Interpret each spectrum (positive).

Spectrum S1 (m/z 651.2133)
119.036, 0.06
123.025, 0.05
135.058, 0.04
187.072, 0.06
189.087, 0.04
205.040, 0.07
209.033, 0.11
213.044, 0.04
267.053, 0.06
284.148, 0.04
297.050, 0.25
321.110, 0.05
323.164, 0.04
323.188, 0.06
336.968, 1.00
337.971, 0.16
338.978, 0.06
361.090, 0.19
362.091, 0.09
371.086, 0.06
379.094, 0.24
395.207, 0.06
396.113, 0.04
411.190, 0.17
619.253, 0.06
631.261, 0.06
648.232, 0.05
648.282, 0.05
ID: Tentative composition C36H36NaO10+. A better scan would help confirm this. Much of the strong signal is not assigned to this ion. tR 9.2 min.

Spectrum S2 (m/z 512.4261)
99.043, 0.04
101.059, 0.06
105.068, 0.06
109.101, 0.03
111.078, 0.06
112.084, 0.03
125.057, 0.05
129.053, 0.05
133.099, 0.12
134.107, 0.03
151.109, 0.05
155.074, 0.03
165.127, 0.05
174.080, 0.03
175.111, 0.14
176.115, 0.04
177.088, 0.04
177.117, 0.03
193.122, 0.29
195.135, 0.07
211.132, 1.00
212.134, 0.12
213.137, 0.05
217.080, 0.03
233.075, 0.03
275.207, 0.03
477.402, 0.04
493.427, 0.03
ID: Tentative composition C30H58NO5+. Estimated probability 0.55. tR 9.0 min.
Annotated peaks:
  99.043 = C5H7O2+
  101.059 = C5H9O2+
  105.068 = C8H9+
  111.078 = C7H11O+
  125.057 = C7H9O2+
  129.053 = C6H9O3+
  133.099 = C10H13+
  151.109 = C10H15O+
  165.127 = C11H17O+
  175.111 = C12H15O+
  177.088 = C11H13O2+
  193.122 = C12H17O2+
  195.135 = C12H19O2+
  211.132 = C12H19O3+

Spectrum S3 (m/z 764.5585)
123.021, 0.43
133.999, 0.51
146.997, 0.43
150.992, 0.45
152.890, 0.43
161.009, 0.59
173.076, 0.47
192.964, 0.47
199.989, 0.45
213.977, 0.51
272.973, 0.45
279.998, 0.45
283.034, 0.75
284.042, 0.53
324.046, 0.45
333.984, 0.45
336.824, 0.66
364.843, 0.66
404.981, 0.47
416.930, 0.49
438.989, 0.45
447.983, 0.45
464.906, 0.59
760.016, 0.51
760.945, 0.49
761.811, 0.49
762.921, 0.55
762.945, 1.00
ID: The ion is C42H79NNaO9+. This ion alone may not settle the call. tR 9.2 min.

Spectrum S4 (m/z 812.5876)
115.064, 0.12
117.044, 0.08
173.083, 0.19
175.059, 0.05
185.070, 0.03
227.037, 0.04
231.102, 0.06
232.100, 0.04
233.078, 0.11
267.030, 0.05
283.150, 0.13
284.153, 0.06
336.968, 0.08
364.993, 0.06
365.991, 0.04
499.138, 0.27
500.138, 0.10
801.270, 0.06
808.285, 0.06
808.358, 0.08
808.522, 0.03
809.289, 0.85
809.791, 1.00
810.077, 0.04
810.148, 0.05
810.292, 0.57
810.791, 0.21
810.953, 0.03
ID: Tentative composition C45H82NO11+. This ion alone may not settle the call. Much of the strong signal is not assigned to this ion. tR 9.3 min.

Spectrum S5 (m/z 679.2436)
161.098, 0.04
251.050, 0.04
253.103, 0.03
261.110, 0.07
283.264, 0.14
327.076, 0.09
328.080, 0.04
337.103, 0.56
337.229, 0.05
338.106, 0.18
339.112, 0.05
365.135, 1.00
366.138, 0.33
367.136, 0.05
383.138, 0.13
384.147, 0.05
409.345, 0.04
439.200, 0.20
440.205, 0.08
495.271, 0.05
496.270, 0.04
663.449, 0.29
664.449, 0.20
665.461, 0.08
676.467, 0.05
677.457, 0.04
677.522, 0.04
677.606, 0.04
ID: Tentative composition C35H35N8O5S+. Estimated probability 0.58. tR 8.9 min.
Chance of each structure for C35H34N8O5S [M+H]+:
  [C-]#[N+]C(=Cc1cc2c(s1)-c1ccc(N(C)CCOC(=O)NCc3ccc(COc4nc(N)nc5nc[nH]c45)cc3)cc1C2(C)C)C(=O)OC 0.31
  COC(=O)C(C#N)=Cc1cc2c(s1)-c1ccc(N(C)CCOC(=O)NCc3ccc(COc4nc(N)nc5nc[nH]c45)cc3)cc1C2(C)C 0.10
  other 0.59

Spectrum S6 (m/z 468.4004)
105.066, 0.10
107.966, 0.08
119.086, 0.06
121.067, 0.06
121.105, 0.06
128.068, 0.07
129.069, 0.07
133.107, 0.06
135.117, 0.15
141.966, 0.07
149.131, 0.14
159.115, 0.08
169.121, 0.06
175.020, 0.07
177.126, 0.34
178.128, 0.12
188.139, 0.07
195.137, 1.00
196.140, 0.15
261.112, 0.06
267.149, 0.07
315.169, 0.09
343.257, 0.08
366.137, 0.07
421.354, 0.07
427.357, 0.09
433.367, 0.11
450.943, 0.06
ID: Tentative composition C28H54NO4+. A better scan would help confirm this. Estimated probability 0.72. tR 9.0 min.
Annotated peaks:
  119.086 = C9H11+
  128.068 = C6H10NO2+
  129.069 = C10H9+
  135.117 = C10H15+
  149.131 = C11H17+
  159.115 = C12H15+
  169.121 = C10H17O2+
  177.126 = C12H17O+
  195.137 = C12H19O2+
  433.367 = C28H49O3+ loss of H2O + NH3

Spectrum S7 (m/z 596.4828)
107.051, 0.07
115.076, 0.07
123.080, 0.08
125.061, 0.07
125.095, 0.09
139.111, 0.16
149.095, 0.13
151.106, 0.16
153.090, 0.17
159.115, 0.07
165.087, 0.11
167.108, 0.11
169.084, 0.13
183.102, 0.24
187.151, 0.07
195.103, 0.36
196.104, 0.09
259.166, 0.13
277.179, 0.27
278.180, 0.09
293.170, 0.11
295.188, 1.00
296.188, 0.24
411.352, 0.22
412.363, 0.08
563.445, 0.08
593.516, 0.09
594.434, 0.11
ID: Tentative composition C35H66NO6+. A better scan would help confirm this. Estimated probability 0.83. tR 9.3 min.
Annotated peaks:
  115.076 = C6H11O2+
  123.080 = C8H11O+
  125.095 = C8H13O+
  139.111 = C9H15O+
  149.095 = C10H13O+
  153.090 = C9H13O2+
  159.115 = C12H15+
  169.084 = C9H13O3+
  183.102 = C10H15O3+
  259.166 = C17H23O2+
  277.179 = C17H25O3+
  293.170 = C17H25O4+
  295.188 = C17H27O4+

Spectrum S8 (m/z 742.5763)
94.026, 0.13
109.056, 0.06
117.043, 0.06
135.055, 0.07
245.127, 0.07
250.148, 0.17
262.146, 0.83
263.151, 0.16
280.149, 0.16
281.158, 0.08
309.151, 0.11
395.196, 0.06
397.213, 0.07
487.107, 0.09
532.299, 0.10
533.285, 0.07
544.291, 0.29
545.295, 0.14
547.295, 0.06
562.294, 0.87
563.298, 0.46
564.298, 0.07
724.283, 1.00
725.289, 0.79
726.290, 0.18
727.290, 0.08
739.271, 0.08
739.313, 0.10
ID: Tentative composition C42H80NO9+. A better scan would help confirm this. Much of the strong signal is not assigned to this ion. tR 9.3 min.

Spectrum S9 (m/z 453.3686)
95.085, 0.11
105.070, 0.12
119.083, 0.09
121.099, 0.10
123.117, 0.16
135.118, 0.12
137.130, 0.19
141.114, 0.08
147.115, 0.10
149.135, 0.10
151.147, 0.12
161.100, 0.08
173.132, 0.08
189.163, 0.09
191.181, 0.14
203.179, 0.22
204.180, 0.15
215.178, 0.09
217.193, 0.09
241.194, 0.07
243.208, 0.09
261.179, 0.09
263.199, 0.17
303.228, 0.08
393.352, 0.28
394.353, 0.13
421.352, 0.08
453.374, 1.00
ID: Tentative composition C31H49O2+. Estimated probability 0.82. tR 9.1 min.
Chance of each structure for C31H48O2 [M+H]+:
  COC(=O)C12CCC(C)(C)CC1C1=CCC3C4(C)CC=CC(C)(C)C4CCC3(C)C1(C)CC2 0.17
  COC(=O)C12CCC(C)(C)CC1C1=CCC3C4(C)CCC(=C(C)C)C4CCC3(C)C1(C)CC2 0.14
  COC(=O)C12CCC(C)(C)CC1C1=CCC3C4(C)CC=C(C(C)C)C4CCC3(C)C1(C)CC2 0.07
  other 0.62
Annotated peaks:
  95.085 = C7H11+
  105.070 = C8H9+
  119.083 = C9H11+
  121.099 = C9H13+
  123.117 = C9H15+
  135.118 = C10H15+
  137.130 = C10H17+
  147.115 = C11H15+
  151.147 = C11H19+
  173.132 = C13H17+
  189.163 = C14H21+
  203.179 = C15H23+
  215.178 = C16H23+
  217.193 = C16H25+
  241.194 = C18H25+
  243.208 = C18H27+
  263.199 = C17H27O2+
  303.228 = C20H31O2+
  393.352 = C29H45+ loss of C2H4O2
  453.374 = C31H49O2+ (precursor)

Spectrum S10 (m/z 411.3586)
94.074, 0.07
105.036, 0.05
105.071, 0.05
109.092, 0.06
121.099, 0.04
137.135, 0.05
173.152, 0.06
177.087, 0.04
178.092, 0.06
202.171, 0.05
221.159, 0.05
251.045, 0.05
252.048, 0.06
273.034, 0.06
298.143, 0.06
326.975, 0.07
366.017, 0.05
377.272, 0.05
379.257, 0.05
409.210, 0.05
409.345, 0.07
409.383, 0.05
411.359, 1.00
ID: Tentative composition C29H47O+. May be an in-source fragment. tR 9.4 min.

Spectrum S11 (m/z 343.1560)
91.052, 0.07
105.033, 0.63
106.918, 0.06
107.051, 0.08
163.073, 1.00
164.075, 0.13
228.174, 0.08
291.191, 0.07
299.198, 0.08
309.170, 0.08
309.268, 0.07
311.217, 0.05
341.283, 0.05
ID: Tentatively Di(propylene glycol) dibenzoate, CC(COCC(C)OC(=O)c1ccccc1)OC(=O)c1ccccc1 (C20H22O5, [M+H]+). A better scan would help confirm this. Estimated probability 0.52. tR 9.3 min.
Chance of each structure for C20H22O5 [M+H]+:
  Di(propylene glycol) dibenzoate, CC(COCC(C)OC(=O)c1ccccc1)OC(=O)c1ccccc1 0.52
  2-(2-benzoyloxypropoxy)propyl benzoate, CC(COC(=O)c1ccccc1)OCC(C)OC(=O)c1ccccc1 0.09
  3-(3-benzoyloxypropoxy)propyl benzoate, O=C(OCCCOCCCOC(=O)c1ccccc1)c1ccccc1 0.08
  2-(1-benzoyloxypropan-2-yloxy)propyl benzoate, CC(COC(=O)c1ccccc1)OC(C)COC(=O)c1ccccc1 0.07
  other 0.24
Annotated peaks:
  91.052 = C7H7+
  105.033 = C7H5O+
  163.073 = C10H11O2+

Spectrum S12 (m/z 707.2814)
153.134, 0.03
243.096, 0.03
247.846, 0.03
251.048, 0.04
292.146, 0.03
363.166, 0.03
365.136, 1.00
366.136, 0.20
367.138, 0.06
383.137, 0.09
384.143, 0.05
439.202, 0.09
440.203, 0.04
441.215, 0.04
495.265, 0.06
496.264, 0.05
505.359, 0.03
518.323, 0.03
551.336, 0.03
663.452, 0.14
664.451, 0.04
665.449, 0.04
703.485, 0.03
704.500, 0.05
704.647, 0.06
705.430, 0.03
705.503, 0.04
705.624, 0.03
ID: Tentatively Di(propylene glycol) dibenzoate, CC(COCC(C)OC(=O)c1ccccc1)OC(=O)c1ccccc1 (C20H22O5, [2M+Na]+). This ion alone may not settle the call. Estimated probability 0.63. tR 9.0 min.

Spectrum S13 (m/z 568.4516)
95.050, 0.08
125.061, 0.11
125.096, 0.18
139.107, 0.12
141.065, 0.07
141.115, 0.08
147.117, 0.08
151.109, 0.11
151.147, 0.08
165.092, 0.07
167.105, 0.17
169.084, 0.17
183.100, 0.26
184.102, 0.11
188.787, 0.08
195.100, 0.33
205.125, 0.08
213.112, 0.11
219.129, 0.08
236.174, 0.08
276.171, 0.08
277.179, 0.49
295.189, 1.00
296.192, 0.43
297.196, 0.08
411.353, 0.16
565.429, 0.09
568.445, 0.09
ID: Ion C33H62NO6+, likely [M+NH4]+ of C33H58O6; structure open. Estimated probability 0.89. tR 8.8 min.
Annotated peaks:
  95.050 = C6H7O+
  125.061 = C7H9O2+
  125.096 = C8H13O+
  147.117 = C11H15+
  151.147 = C11H19+
  167.105 = C10H15O2+
  169.084 = C9H13O3+
  183.100 = C10H15O3+
  195.100 = C11H15O3+
  213.112 = C11H17O4+
  277.179 = C17H25O3+
  295.189 = C17H27O4+

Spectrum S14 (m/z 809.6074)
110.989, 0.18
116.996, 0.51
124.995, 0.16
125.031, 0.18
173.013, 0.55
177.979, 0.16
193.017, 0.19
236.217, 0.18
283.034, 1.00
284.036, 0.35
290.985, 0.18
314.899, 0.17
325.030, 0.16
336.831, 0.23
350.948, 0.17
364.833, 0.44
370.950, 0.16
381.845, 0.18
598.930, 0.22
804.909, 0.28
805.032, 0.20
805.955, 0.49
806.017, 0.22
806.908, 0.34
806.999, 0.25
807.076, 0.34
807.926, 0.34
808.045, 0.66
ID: Tentative composition C42H86N2O10P+. A better scan would help confirm this. tR 9.2 min.

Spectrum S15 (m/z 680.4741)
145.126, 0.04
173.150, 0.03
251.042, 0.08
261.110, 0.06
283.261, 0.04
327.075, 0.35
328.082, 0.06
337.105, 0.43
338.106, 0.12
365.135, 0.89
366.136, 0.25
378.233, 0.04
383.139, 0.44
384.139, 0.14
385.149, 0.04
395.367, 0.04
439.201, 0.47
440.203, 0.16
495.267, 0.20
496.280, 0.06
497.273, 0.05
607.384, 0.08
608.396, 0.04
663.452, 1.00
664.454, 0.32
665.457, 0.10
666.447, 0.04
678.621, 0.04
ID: Tentatively Tris(2,4-di-tert-butylphenyl)phosphate, CC(C)(C)c1ccc(OP(=O)(Oc2ccc(C(C)(C)C)cc2C(C)(C)C)Oc2ccc(C(C)(C)C)cc2C(C)(C)C)c(C(C)(C)C)c1 (C42H63O4P, [M+NH4]+). A better scan would help confirm this. Estimated probability 0.66. tR 9.0 min.
Chance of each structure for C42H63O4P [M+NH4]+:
  Tris(2,4-di-tert-butylphenyl)phosphate, CC(C)(C)c1ccc(OP(=O)(Oc2ccc(C(C)(C)C)cc2C(C)(C)C)Oc2ccc(C(C)(C)C)cc2C(C)(C)C)c(C(C)(C)C)c1 0.66
  other 0.34
Annotated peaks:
  251.042 = C12H12O4P+
  383.139 = C22H24O4P+
  395.367 = C29H47+
  439.201 = C26H32O4P+
  495.267 = C30H40O4P+
  607.384 = C38H56O4P+ loss of C4H11N
  663.452 = C42H64O4P+ loss of NH3

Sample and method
Source: Homo sapiens
Acquired on: maXis
Material: skin swab
Study: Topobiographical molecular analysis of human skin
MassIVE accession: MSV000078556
